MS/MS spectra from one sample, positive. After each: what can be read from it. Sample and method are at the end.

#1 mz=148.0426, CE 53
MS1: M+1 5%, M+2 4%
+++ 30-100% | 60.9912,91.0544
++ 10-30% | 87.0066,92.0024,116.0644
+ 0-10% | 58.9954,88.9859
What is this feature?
Ion formula C5H10NO2S+; adduct and structure open. May be an in-source fragment. Much of the strong signal is not assigned to this ion. It comes off at 292 s.

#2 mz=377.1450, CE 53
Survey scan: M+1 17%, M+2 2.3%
+++ 30-100% | 69.0337 [C4H5O+],103.0542 [C8H7+],104.0576,118.0652 [C8H8N+],145.0765 [C9H9N2+],170.0714 [C10H8N3+],172.0869 [C10H10N3+],173.0901,217.0802,243.0877 [C12H11N4O2+ (loss of C5H10O4)],244.0904
++ 10-30% | 57.0338 [C3H5O+],92.0574,109.8690,116.0499 [C8H6N+],117.0530,146.0798,216.0757
Which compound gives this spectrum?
Ion formula C17H21N4O6+; adduct and structure open. Class: Pteridines and derivatives. It comes off at 295 s.

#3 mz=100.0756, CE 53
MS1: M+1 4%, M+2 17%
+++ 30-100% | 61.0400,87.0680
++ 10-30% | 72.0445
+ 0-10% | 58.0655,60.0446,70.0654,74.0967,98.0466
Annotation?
Ion formula C5H10NO+; adduct and structure open. Much of the strong signal is not assigned to this ion. It comes off at 322 s.

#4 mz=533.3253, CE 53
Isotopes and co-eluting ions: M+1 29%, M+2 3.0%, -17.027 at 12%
+++ 30-100% | 91.0544 [C7H7+],105.0700 [C8H9+],126.0221 [C2H8NO3S+],481.2817,499.2921,517.3029
++ 10-30% | 55.0546 [C4H7+],67.0545 [C5H7+],79.0543 [C6H7+],81.0700 [C6H9+],92.0576,93.0700 [C7H9+],95.0492 [C6H7O+],95.0856 [C7H11+],106.0732,107.0857 [C8H11+],119.0857 [C9H11+],159.1168 [C12H15+]
Annotation?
Likely Taurocholic acid, CC(CCC(=O)NCCS(=O)(=O)O)C1CCC2C3C(O)CC4CC(O)CCC4(C)C3CC(O)C12C or a close isomer (C26H45NO7S, [M+NH4]+). It comes off at 331 s.
Ranked candidates for C26H45NO7S [M+NH4]+: taurohyocholic acid, CC(CCC(=O)NCCS(=O)(=O)O)C1CCC2C3C(O)C(O)C4CC(O)CCC4(C)C3CCC12C: 0.08 | Taurocholic acid, CC(CCC(=O)NCCS(=O)(=O)O)C1CCC2C3C(O)CC4CC(O)CCC4(C)C3CC(O)C12C: 0.05 | something else: 0.87

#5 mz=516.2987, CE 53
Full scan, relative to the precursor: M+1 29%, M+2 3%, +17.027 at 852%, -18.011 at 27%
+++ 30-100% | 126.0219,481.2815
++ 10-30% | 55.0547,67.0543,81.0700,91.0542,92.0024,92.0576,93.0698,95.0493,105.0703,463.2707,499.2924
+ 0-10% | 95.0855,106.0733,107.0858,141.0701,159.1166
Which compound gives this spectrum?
Ion formula C26H46NO7S+; adduct and structure open. It comes off at 325 s.

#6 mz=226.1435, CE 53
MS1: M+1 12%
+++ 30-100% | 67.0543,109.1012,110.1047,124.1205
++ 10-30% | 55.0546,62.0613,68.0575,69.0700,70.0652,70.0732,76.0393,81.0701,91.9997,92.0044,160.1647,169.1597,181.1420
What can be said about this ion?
Tentative composition C12H20NO3+. Much of the strong signal is not assigned to this ion. It comes off at 295 s.

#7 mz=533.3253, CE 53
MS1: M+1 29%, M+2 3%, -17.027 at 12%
+++ 30-100% | 67.0544 [C5H7+],91.0543 [C7H7+],105.0699 [C8H9+],126.0221 [C2H8NO3S+],128.0178,482.2797,500.2903 [C25H44N2O6S+•],518.3016 [C25H46N2O7S+•]
++ 10-30% | 55.0546 [C4H7+],79.0543 [C6H7+],81.0699 [C6H9+],93.0701 [C7H9+],95.0493 [C6H7O+],95.0857 [C7H11+],107.0855 [C8H11+],119.0859 [C9H11+],147.1171 [C11H15+],159.1174 [C12H15+]
Best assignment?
Tentative composition C26H49N2O7S+. It comes off at 329 s.

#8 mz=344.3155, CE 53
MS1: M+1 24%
+++ 30-100% | 60.0447 [C2H6NO+],344.3161 [precursor]
++ 10-30% | 56.0498 [C3H6N+],88.0758 [C4H10NO+],300.2906 [C18H38NO2+ (loss of C2H4O)],327.2013
+ 0-10% | 55.0546 [C4H7+],64.0090,81.0701 [C6H9+],92.0039,117.9172,183.1309,282.2794 [C18H36NO+ (loss of C2H6O2)]
Best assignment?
Tentative composition C20H42NO3+. It comes off at 288 s.
Ranked candidates for C20H41NO3 [M+H]+: 4-(hydroxymethyl)-2-methyl-6-tetradecyl-1,3-oxazinan-5-ol, CCCCCCCCCCCCCCC1OC(C)NC(CO)C1O: 0.07 | something else: 0.93

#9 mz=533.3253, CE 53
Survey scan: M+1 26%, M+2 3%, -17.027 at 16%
+++ 30-100% | 91.0544 [C7H7+],105.0700 [C8H9+],126.0221 [C2H8NO3S+],481.2812,499.2930,517.3023
++ 10-30% | 55.0546 [C4H7+],67.0545 [C5H7+],79.0543 [C6H7+],81.0700 [C6H9+],92.0576,93.0699 [C7H9+],95.0493 [C6H7O+],95.0857 [C7H11+],106.0731,107.0857 [C8H11+],119.0857 [C9H11+],159.1171 [C12H15+]
What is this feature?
Tentative composition C26H49N2O7S+. It comes off at 308 s.

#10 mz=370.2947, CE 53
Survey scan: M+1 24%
+++ 30-100% | 85.0285 [C4H5O2+]
++ 10-30% | 86.0318
+ 0-10% | 55.0546,57.0338 [C3H5O+],60.0811 [C3H10N+],67.0545,69.0699,79.0545,84.0807,92.0039,144.1037
Which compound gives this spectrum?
Ion C21H40NO4+, likely [M]+ of C21H40NO4; structure open. Class: Fatty Acyls. It comes off at 319 s.

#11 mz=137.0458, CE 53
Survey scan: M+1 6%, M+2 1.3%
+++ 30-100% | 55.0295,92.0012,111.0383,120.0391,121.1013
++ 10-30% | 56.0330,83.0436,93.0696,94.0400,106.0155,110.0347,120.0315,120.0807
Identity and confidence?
Ion formula C5H5N4O+; adduct and structure open. A better scan would help confirm this. Much of the strong signal is not assigned to this ion. It comes off at 288 s.

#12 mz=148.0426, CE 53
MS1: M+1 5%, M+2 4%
+++ 30-100% | 58.9953 [C2H3S+ (loss of C3H7NO2)],59.9987,86.0140
++ 10-30% | 76.9218,87.9931,92.0031
Annotation?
Ion formula C5H10NO2S+; adduct and structure open. A better scan would help confirm this. It comes off at 292 s.

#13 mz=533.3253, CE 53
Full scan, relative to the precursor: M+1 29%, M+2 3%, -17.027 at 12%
+++ 30-100% | 91.0543 [C7H7+],105.0699 [C8H9+],126.0219 [C2H8NO3S+],128.0178,482.2793,500.2895,518.3010 [C25H46N2O7S+•]
++ 10-30% | 55.0546 [C4H7+],67.0545 [C5H7+],79.0543 [C6H7+],81.0700 [C6H9+],92.0031,93.0700 [C7H9+],95.0492 [C6H7O+],95.0857 [C7H11+],119.0856 [C9H11+],129.0705 [C10H9+],159.1174 [C12H15+]
Identity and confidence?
Tentative composition C26H49N2O7S+. It comes off at 328 s.

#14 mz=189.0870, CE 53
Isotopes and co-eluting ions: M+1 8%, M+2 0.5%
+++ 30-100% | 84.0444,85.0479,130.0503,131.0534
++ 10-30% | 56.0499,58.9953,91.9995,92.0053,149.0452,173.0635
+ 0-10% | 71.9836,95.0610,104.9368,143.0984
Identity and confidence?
Ion formula C7H13N2O4+; adduct and structure open. Much of the strong signal is not assigned to this ion. It comes off at 289 s.

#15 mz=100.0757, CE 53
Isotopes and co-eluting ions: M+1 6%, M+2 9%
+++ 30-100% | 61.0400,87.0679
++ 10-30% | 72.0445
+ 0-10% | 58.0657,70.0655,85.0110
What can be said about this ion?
Ion formula C5H10NO+; adduct and structure open. Much of the strong signal is not assigned to this ion. It comes off at 298 s.

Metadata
Mass spectrometer: Thermo Q Exactive Orbitrap
Preparation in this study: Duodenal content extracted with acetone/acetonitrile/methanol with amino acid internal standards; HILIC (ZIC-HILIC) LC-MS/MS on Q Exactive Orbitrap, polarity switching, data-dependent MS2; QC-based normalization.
Run type: pooled QC
Sample: treatment group: Quality Control; chromatography: HILIC; Merck SeQuant ZIC-HILIC (150 x 2.1 mm, 5 µm); material: Duodenum; sample source: Quality Control
Title: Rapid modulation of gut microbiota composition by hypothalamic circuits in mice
